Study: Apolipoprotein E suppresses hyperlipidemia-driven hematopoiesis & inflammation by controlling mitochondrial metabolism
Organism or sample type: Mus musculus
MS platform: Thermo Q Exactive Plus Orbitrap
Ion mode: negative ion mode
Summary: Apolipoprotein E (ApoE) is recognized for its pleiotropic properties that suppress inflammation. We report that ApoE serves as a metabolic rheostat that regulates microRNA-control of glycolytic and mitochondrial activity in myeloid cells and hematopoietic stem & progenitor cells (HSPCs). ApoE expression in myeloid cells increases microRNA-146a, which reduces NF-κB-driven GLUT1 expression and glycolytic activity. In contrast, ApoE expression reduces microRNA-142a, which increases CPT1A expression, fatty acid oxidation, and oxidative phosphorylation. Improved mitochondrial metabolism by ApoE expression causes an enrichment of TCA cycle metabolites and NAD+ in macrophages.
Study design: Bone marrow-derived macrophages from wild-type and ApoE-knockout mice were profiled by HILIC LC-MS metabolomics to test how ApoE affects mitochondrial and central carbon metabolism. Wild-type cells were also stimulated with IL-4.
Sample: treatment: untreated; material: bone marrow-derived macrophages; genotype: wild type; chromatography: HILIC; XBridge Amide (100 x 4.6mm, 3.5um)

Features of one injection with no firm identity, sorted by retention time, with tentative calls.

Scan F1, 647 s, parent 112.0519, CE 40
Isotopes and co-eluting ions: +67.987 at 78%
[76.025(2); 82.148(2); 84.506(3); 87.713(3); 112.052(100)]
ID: Tentative composition C4H6N3O-. A better scan would help confirm this.

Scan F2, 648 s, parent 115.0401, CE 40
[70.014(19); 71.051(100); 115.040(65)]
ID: Composition C5H7O3-; not identified further. A better scan would help confirm this.
Assigned peaks: 71.051: C4H7O- loss of CO2; 115.040: precursor

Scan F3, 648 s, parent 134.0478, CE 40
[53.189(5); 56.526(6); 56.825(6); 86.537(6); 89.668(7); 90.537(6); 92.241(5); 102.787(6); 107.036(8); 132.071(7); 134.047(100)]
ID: Likely formula C5H5N5 ([M-H]-, ion C5H4N5-).

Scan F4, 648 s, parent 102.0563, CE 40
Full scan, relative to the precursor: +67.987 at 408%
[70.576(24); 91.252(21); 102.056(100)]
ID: Composition C4H8NO2-; not identified further. A better scan would help confirm this.

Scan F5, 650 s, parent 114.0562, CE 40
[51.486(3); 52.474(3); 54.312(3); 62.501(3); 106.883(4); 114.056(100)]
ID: Composition C5H8NO2-; not identified further. A better scan would help confirm this.

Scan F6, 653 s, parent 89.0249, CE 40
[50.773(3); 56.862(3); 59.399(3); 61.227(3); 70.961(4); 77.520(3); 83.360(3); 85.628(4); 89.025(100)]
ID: Composition C3H5O3-; not identified further. A better scan would help confirm this.

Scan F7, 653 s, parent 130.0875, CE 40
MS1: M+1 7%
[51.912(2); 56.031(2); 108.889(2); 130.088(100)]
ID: Composition C6H12NO2-; not identified further.

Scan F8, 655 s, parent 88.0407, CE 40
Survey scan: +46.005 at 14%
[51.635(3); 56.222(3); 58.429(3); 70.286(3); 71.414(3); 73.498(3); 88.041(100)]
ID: Composition C3H6NO2-; not identified further. A better scan would help confirm this.

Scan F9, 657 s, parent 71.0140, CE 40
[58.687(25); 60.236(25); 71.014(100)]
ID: Tentative composition C3H3O2-. A better scan would help confirm this.

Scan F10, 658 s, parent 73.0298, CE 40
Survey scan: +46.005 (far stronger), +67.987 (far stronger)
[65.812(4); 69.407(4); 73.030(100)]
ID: Tentative composition C3H5O2-. A better scan would help confirm this.

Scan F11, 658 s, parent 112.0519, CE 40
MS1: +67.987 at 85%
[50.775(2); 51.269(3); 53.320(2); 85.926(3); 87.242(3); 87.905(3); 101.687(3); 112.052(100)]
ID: Composition C4H6N3O-; not identified further. A better scan would help confirm this.

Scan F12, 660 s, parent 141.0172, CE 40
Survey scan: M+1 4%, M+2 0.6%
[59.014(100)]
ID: Tentative composition C4H6NaO4-. Another ion of the same compound would help confirm this.
Assigned peaks: 59.014: C2H3O2- loss of C2H3NaO2

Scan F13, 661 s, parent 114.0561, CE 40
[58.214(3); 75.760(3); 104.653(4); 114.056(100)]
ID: Composition C5H8NO2-; not identified further. A better scan would help confirm this.

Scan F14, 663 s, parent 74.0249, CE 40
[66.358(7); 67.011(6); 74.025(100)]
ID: Composition C2H4NO2-; not identified further. Possibly formed in the source.

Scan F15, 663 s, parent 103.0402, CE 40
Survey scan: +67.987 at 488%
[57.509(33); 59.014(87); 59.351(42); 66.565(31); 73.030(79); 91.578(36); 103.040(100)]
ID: Composition C4H7O3-; not identified further.
Assigned peaks: 59.014: C2H3O2- loss of C2H4O; 73.030: C3H5O2- loss of CH2O; 103.040: precursor

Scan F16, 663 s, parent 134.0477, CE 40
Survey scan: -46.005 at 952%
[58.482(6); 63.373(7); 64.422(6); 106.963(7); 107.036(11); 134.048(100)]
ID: Composition C5H4N5-; not identified further. A better scan would help confirm this.

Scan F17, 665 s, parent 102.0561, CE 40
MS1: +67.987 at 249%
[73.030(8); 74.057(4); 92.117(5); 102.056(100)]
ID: Likely formula C4H9NO2 ([M-H]-, ion C4H8NO2-).

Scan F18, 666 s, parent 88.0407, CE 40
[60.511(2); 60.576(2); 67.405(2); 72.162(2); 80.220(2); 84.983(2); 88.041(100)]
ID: Composition C3H6NO2-; not identified further. A better scan would help confirm this.

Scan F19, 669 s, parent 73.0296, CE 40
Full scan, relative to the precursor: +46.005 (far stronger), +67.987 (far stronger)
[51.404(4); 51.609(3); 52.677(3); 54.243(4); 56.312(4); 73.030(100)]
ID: Composition C3H5O2-; not identified further. A better scan would help confirm this.
